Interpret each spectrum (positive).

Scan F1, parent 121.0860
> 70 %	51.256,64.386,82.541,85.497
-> Best ion formula, uncertain: C5H13O3+. A better scan would help confirm this. Some main peaks are unassigned, so the spectrum may be mixed. Eluted at 564 s. Energy setting: 35.

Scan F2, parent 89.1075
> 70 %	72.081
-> Ion C4H13N2+, likely [M+H]+ of C4H12N2; structure open. A better scan would help confirm this. Eluted at 564 s. Energy setting: 35.
Peak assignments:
72.081: C4H10N+ (NH3 lost)
Ranked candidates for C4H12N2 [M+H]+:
Putrescine, NCCCCN, p=33%
1,1-Dimethylethylenediamine, CN(C)CCN, p=4%
N-Ethylethylenediamine, CCNCCN, p=4%
not listed, p=59%

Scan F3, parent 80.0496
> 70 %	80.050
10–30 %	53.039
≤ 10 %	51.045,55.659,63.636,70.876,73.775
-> Composition C5H6N+; not identified further. A better scan would help confirm this. Eluted at 564 s. Energy setting: 35.
Peak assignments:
80.050: C5H6N+ (precursor)
53.039: C4H5+ (HCN lost)

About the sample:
Organism: Vibrio cholerae
Instrument: Thermo Fusion Orbitrap
Study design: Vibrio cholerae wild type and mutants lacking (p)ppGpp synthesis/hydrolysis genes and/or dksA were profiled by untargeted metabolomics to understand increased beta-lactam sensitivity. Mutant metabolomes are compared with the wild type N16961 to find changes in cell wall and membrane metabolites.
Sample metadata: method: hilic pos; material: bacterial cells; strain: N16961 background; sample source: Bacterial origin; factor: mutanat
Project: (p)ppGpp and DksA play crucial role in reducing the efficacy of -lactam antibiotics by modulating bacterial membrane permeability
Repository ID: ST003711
